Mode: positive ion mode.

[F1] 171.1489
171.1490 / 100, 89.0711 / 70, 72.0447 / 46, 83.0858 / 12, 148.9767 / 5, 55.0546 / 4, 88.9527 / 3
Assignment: Ion C9H19N2O+, likely [M+H]+ of C9H18N2O; structure open. Elutes at 665 s.
Fragment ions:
  m/z 55.0546 C4H7+ (loss of C5H12N2O)
  m/z 72.0447 C3H6NO+ (loss of C6H13N)
  m/z 83.0858 C6H11+ (loss of C3H8N2O)
  m/z 89.0711 C3H9N2O+ (loss of C6H10)
  m/z 171.1490 C9H19N2O+ (precursor)
Candidates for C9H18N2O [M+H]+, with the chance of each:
  3-Cyclohexyl-1,1-dimethylurea, CN(C)C(=O)NC1CCCCC1, p=0.14
  something else, p=0.86

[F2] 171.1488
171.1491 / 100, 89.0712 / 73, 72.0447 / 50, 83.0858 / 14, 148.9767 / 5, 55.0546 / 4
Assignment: Ion C9H19N2O+, likely [M+H]+ of C9H18N2O; structure open. Elutes at 670 s.
Fragment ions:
  m/z 55.0546 C4H7+ (loss of C5H12N2O)
  m/z 72.0447 C3H6NO+ (loss of C6H13N)
  m/z 83.0858 C6H11+ (loss of C3H8N2O)
  m/z 89.0712 C3H9N2O+ (loss of C6H10)
  m/z 171.1491 C9H19N2O+ (precursor)
Candidates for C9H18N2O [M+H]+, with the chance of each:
  3-Cyclohexyl-1,1-dimethylurea, CN(C)C(=O)NC1CCCCC1, p=0.14
  something else, p=0.86

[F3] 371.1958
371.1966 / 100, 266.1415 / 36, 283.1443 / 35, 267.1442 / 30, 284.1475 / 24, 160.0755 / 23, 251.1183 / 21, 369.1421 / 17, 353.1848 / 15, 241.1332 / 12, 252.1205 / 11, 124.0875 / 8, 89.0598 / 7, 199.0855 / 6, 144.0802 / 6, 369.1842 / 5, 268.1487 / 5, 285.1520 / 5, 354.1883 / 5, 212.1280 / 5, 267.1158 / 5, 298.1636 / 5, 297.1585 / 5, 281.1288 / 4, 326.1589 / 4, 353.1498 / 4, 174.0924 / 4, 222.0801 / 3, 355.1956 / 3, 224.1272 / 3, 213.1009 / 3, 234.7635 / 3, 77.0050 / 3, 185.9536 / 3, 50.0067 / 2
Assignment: Ion formula probably C21H27N2O4+. Elutes at 667 s.
Fragment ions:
  m/z 144.0802 C10H10N+
  m/z 160.0755 C10H10NO+
  m/z 174.0924 C11H12NO+ (loss of C10H15NO3)
  m/z 199.0855 C12H11N2O+ (loss of C9H16O3)
  m/z 212.1280 C11H18NO3+ (loss of C10H9NO)
  m/z 224.1272 C12H18NO3+ (loss of C9H9NO)
  m/z 241.1332 C15H17N2O+ (loss of C6H10O3)
  m/z 251.1183 C16H15N2O+ (loss of C5H12O3)
  m/z 266.1415 C17H18N2O+•
  m/z 281.1288 C17H17N2O2+ (loss of C4H10O2)
  m/z 283.1443 C17H19N2O2+ (loss of C4H8O2)
  m/z 297.1585 C18H21N2O2+ (loss of C3H6O2)
  m/z 353.1848 C21H25N2O3+ (loss of H2O)
  m/z 371.1966 C21H27N2O4+ (precursor)

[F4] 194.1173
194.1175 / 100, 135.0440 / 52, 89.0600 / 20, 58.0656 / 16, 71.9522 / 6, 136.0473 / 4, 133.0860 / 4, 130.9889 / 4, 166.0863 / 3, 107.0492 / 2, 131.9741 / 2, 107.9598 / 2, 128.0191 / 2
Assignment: Ion formula probably C11H16NO2+. The call may need more than this one scan. Elutes at 667 s.
Fragment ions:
  m/z 58.0656 C3H8N+ (loss of C8H8O2)
  m/z 107.0492 C7H7O+ (loss of C4H9NO)
  m/z 135.0440 C8H7O2+ (loss of C3H9N)
  m/z 166.0863 C9H12NO2+ (loss of C2H4)
  m/z 194.1175 C11H16NO2+ (precursor)
Candidates, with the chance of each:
  (4-carboxyphenyl)methyl-trimethylazanium, C[N+](C)(C)Cc1ccc(C(=O)O)cc1 as [M]+, p=0.18
  (3-carboxyphenyl)methyl-trimethylazanium, C[N+](C)(C)Cc1cccc(C(=O)O)c1 as [M]+, p=0.13
  1,3-Benzodioxolylbutanamine, CCC(N)Cc1ccc2c(c1)OCO2 as [M+H]+, p=0.04
  something else, p=0.65

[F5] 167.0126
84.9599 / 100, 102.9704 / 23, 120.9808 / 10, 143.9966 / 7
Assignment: Likely inorganic or metal-containing ion. Elutes at 665 s.

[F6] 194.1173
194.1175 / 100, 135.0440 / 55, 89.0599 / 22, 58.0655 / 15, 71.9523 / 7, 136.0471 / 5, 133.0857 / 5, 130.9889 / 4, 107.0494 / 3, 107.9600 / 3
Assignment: Ion formula probably C11H16NO2+. Possibly formed in the source. Elutes at 672 s.
Fragment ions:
  m/z 58.0655 C3H8N+ (loss of C8H8O2)
  m/z 107.0494 C7H7O+ (loss of C4H9NO)
  m/z 135.0440 C8H7O2+ (loss of C3H9N)
  m/z 194.1175 C11H16NO2+ (precursor)

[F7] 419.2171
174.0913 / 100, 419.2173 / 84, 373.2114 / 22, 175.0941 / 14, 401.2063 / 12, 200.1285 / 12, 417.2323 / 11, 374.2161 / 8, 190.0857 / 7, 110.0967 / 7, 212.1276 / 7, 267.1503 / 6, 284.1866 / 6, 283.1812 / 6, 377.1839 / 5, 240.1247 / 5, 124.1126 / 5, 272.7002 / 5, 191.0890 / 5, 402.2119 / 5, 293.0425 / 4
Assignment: Ion formula probably C22H31N2O6+. Elutes at 664 s.
Fragment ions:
  m/z 110.0967 C7H12N+
  m/z 124.1126 C8H14N+
  m/z 174.0913 C11H12NO+
  m/z 190.0857 C11H12NO2+
  m/z 200.1285 C10H18NO3+
  m/z 212.1276 C11H18NO3+
  m/z 267.1503 C17H19N2O+ (loss of C5H12O5)
  m/z 283.1812 C18H23N2O+ (loss of C4H8O5)
  m/z 284.1866 C15H26NO4+ (loss of C7H5NO2)
  m/z 373.2114 C21H29N2O4+ (loss of CH2O2)
  m/z 401.2063 C22H29N2O5+ (loss of H2O)
  m/z 419.2173 C22H31N2O6+ (precursor)

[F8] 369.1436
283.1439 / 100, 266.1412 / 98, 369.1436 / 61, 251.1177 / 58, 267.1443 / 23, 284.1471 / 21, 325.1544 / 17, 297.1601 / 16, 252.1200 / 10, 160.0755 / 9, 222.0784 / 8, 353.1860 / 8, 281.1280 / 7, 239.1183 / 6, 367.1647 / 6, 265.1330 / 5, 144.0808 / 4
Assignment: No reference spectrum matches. No formula scored well. Precursor loses CO2 to 325.1544, C3H2O3 to 283.1439. Elutes at 670 s.

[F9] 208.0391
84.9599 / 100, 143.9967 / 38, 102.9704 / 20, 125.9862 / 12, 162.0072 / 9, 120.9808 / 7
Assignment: Reads as calcium adduct ion (CaC7H10N3O2+). Elutes at 666 s.

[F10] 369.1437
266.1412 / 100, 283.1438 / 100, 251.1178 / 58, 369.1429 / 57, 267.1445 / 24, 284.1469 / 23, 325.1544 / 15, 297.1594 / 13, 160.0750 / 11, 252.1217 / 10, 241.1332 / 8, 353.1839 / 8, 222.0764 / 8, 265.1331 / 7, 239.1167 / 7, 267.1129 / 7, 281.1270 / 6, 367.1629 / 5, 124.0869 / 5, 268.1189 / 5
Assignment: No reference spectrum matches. No formula scored well. Precursor loses CO2 to 325.1544, C3H2O3 to 283.1438. Elutes at 666 s.

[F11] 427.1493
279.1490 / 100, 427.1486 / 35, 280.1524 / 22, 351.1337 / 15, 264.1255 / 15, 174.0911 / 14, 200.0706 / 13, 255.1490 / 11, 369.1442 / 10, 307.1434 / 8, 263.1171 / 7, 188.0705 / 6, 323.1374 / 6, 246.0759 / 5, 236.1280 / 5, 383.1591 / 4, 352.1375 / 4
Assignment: Ion C22H23N2O7+, likely [M+H]+ of C22H22N2O7; structure open. This scan alone may not settle the call. Elutes at 665 s.
Fragment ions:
  m/z 174.0911 C11H12NO+
  m/z 188.0705 C11H10NO2+
  m/z 200.0706 C12H10NO2+
  m/z 236.1280 C13H18NO3+ (loss of C9H5NO4)
  m/z 246.0759 C13H12NO4+ (loss of C9H11NO3)
  m/z 255.1490 C16H19N2O+ (loss of C6H4O6)
  m/z 263.1171 C17H15N2O+ (loss of C5H8O6)
  m/z 264.1255 C17H16N2O+•
  m/z 279.1490 C18H19N2O+ (loss of C4H4O6)
  m/z 307.1434 C19H19N2O2+ (loss of C3H4O5)
  m/z 351.1337 C20H19N2O4+ (loss of C2H4O3)
  m/z 369.1442 C20H21N2O5+ (loss of C2H2O2)
  m/z 383.1591 C21H23N2O5+ (loss of CO2)
  m/z 427.1486 C22H23N2O7+ (precursor)

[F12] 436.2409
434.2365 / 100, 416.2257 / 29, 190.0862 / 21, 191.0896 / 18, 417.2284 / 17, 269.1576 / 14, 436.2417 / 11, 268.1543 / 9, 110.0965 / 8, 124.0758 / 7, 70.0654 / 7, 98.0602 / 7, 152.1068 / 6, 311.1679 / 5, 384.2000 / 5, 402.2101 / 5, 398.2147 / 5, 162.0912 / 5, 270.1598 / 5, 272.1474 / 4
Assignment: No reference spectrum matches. No formula scored well. Low-mass fragments fit 110.0965 C7H12N+, 70.0654 C4H8N+. Elutes at 669 s.

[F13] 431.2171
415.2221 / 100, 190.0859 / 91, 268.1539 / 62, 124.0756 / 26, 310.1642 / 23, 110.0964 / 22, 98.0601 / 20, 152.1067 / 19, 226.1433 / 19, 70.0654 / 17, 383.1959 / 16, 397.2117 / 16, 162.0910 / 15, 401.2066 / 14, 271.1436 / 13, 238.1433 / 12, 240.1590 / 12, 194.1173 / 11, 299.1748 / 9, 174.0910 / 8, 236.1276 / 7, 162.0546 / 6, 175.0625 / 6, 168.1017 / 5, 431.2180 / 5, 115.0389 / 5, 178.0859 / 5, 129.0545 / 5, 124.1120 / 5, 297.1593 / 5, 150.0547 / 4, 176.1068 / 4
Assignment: Ion C23H31N2O6+, likely [M+H]+ of C23H30N2O6; structure open. Elutes at 668 s.
Fragment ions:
  m/z 70.0654 C4H8N+
  m/z 98.0601 C5H8NO+
  m/z 110.0964 C7H12N+
  m/z 115.0389 C5H7O3+
  m/z 124.0756 C7H10NO+
  m/z 124.1120 C8H14N+
  m/z 129.0545 C6H9O3+
  m/z 150.0547 C8H8NO2+
  m/z 152.1067 C9H14NO+
  m/z 162.0546 C9H8NO2+
  m/z 162.0910 C10H12NO+
  m/z 168.1017 C9H14NO2+
  m/z 174.0910 C11H12NO+
  m/z 176.1068 C11H14NO+
  m/z 178.0859 C10H12NO2+
  m/z 190.0859 C11H12NO2+
  m/z 194.1173 C11H16NO2+
  m/z 226.1433 C12H20NO3+
  m/z 236.1276 C13H18NO3+ (loss of C10H13NO3)
  m/z 238.1433 C13H20NO3+ (loss of C10H11NO3)
  m/z 240.1590 C13H22NO3+ (loss of C10H9NO3)
  m/z 268.1539 C14H22NO4+ (loss of C9H9NO2)
  m/z 271.1436 C16H19N2O2+ (loss of C7H12O4)
  m/z 297.1593 C18H21N2O2+ (loss of C5H10O4)
  m/z 299.1748 C18H23N2O2+ (loss of C5H8O4)
  m/z 310.1642 C16H24NO5+ (loss of C7H7NO)
  m/z 383.1959 C22H27N2O4+ (loss of CH4O2)
  m/z 401.2066 C22H29N2O5+ (loss of CH2O)
  m/z 431.2180 C23H31N2O6+ (precursor)

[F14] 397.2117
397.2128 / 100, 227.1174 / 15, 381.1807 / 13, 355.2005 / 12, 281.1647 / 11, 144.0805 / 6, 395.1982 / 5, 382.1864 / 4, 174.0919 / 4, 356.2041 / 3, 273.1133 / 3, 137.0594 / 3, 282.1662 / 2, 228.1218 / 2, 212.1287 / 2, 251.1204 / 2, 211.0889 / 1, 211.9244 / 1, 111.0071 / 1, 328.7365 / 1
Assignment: Ion formula probably C23H29N2O4+. Elutes at 668 s.
Fragment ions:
  m/z 111.0071 C5H3O3+
  m/z 137.0594 C8H9O2+
  m/z 144.0805 C10H10N+
  m/z 174.0919 C11H12NO+
  m/z 212.1287 C11H18NO3+ (loss of C12H11NO)
  m/z 227.1174 C14H15N2O+ (loss of C9H14O3)
  m/z 273.1133 C16H17O4+ (loss of C7H12N2)
  m/z 281.1647 C18H21N2O+ (loss of C5H8O3)
  m/z 355.2005 C21H27N2O3+ (loss of C2H2O)
  m/z 381.1807 C22H25N2O4+ (loss of CH4)
  m/z 397.2128 C23H29N2O4+ (precursor)
Candidates, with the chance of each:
  CCC1CN2CCC3=c4c(OC)cccc4=NC3=C2CC1C(=COC)C(=O)OC as [M+H]+, p=0.37
  CCC1C[N+]2([O-])CCc3c([nH]c4cccc(OC)c34)C2CC1C(=COC)C(=O)OC as [M+H-H2O]+, p=0.05
  something else, p=0.58

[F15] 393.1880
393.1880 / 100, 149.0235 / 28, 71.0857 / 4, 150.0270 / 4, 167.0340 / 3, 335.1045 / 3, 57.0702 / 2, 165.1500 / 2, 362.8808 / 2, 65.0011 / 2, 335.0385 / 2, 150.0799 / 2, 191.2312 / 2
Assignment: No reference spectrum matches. No formula scored well. Low-mass fragments fit 71.0857 C5H11+, 57.0702 C4H9+. Elutes at 666 s.

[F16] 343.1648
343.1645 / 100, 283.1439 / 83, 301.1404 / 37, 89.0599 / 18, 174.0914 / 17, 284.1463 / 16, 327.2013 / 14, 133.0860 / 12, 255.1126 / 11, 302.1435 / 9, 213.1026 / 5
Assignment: Ion formula probably C19H23N2O4+. Elutes at 664 s.
Fragment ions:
  m/z 174.0914 C11H12NO+ (loss of C8H11NO3)
  m/z 213.1026 C13H13N2O+ (loss of C6H10O3)
  m/z 255.1126 C15H15N2O2+ (loss of C4H8O2)
  m/z 283.1439 C17H19N2O2+ (loss of C2H4O2)
  m/z 343.1645 C19H23N2O4+ (precursor)

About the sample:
Sample origin: Mitragyna speciosa
Acquired on: Q Exactive Plus
Material: leaf
Strain: red vein
Method: positive mode, Q Exactive Plus
Data set: Mitragyna speciosa alkaloid fraction from MeOH crude extract
Accession: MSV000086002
